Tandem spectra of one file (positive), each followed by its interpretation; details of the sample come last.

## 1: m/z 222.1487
56.965 12
67.055 11 C5H7+
81.070 9 C6H9+
86.061 18 C4H8NO+
95.050 19 C6H7O+
105.070 9 C8H9+
112.121 7
119.086 10 C9H11+
137.096 12 C9H13O+ loss of C4H7NO
154.122 10 C9H16NO+ loss of C4H4O
166.086 20 C9H12NO2+ loss of C4H8
166.123 8 C10H16NO+ loss of C3H4O
175.148 21
176.981 19
194.154 17 C12H20NO+ loss of CO
194.991 9
199.997 18
219.992 8
222.149 100 C13H20NO2+ precursor
Ion formula probably C13H20NO2+. Eluted at 272 s.

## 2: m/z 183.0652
56.966 5
67.083 5
82.911 4
93.071 4 C7H9+ loss of C2H2O4
95.050 21 C6H7O+ loss of C3H4O3
95.086 7 C7H11+ loss of C2O4
99.044 8 C5H7O2+ loss of C4H4O2
109.101 7
113.964 12
118.967 10
123.044 22 C7H7O2+ loss of C2H4O2
123.080 12
131.974 12
132.958 4
137.096 6
141.055 13 C7H9O3+ loss of C2H2O
155.070 5 C8H11O3+ loss of CO
155.975 7
165.055 26 C9H9O3+ loss of H2O
168.093 6
177.957 6
183.065 100 C9H11O4+ precursor
Ion C9H11O4+, likely [M+H]+ of C9H10O4; structure open. Eluted at 289 s.

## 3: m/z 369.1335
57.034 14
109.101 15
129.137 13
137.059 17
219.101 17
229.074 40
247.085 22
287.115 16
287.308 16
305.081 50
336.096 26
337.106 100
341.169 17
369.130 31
Ion formula C21H21O6+; adduct and structure open. A better scan would help confirm this. Eluted at 293 s.

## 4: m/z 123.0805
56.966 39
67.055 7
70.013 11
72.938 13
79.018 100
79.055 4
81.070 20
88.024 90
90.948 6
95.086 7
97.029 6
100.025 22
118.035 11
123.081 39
Ion C8H11O+, likely [M+H]+ of C8H10O; structure open. Some main peaks are unassigned, so the spectrum may be mixed. Eluted at 316 s.

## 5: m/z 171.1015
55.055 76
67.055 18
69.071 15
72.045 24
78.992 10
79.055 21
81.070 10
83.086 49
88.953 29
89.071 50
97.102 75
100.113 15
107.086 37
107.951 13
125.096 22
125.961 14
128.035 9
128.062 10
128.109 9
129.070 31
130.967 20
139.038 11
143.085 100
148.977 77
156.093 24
Ion formula probably C9H15O3+. Possibly formed in the source. Eluted at 319 s.

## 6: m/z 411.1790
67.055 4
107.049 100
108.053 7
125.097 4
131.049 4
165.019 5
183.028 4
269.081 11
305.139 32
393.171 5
Tentative formulas, best first: C24H27O6+ 0.70. Under C24H27O6+: main product ions: 393.171 C24H25O5+, 305.139 C17H21O5+, 269.081 C16H13O4+, 183.028 C8H7O5+, 165.019 C8H5O4+, 131.049 C9H7O+, 125.097 C8H13O+, 107.049 C7H7O+, 67.055 C5H7+. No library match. Eluted at 331 s.

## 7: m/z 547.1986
145.029 31 C9H5O2+
177.055 100 C10H9O3+
178.058 4
339.121 9
371.150 5 C21H23O6+
431.276 3
Ion formula probably C31H31O9+. Eluted at 353 s.

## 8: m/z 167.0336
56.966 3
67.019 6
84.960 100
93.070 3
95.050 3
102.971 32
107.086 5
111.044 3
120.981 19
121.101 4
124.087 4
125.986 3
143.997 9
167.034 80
Probably not a sample metabolite as such: calcium adduct ion, CaC3H10N3ONa+. Eluted at 358 s.

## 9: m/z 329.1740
81.070 6 C6H9+
93.071 6 C7H9+
95.086 7 C7H11+
107.086 6 C8H11+
109.102 15 C8H13+
119.085 7 C9H11+
121.101 28 C9H13+
123.081 7 C8H11O+
125.097 10 C8H13O+
133.102 7 C10H13+
135.080 13 C9H11O+
147.117 39 C11H15+
149.096 100 C10H13O+
161.132 8 C12H17+
163.112 22 C11H15O+
165.128 6 C11H17O+
185.132 6
189.127 8 C13H17O+
199.148 13 C15H19+
203.106 8
243.210 6
253.194 26
263.025 7
267.175 10 C19H23O+ loss of CH2O3
271.206 53
272.208 10
285.185 7 C19H25O2+ loss of CO2
313.181 7
Ion formula probably C20H25O4+. Eluted at 368 s.

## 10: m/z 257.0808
131.049 39 C9H7O+
140.068 35
153.018 59 C7H5O4+
169.100 7
171.116 6
257.081 100 C15H13O4+ precursor
Ion C15H13O4+, likely [M+H]+ of C15H12O4; structure open. Eluted at 383 s.
Possible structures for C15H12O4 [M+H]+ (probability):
  O=C1CC(=C2C=CCC=C2)Oc2cc(O)cc(O)c21 (in silico) 0.10
  Pinocembrin chalcone, O=C(C=Cc1ccccc1)c1c(O)cc(O)cc1O 0.07
  other 0.83

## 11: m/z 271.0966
56.061 4
107.086 8 C8H11+
109.102 16
131.049 41 C9H7O+
147.080 30 C10H11O+
147.117 6
167.034 58 C8H7O4+
173.132 7
271.096 100 C16H15O4+ precursor
[M+H]+ of C16H14O4; best candidate, uncertain: 5-hydroxy-7-methoxy-2-phenyl-2,3-dihydrochromen-4-one, COc1cc(O)c2c(c1)OC(c1ccccc1)CC2=O. Likely class: Flavonoids. Eluted at 386 s.
Possible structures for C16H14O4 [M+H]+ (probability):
  5-hydroxy-7-methoxy-2-phenyl-2,3-dihydrochromen-4-one, COc1cc(O)c2c(c1)OC(c1ccccc1)CC2=O 0.64
  Alpinetin, COc1cc(O)cc2c1C(=O)CC(c1ccccc1)O2 0.05
  other 0.31

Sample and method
MS platform: Q Exactive
Method: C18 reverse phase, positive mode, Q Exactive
Run type: blank
Dataset: ONR Primary - Stool and Plasma
Keywords: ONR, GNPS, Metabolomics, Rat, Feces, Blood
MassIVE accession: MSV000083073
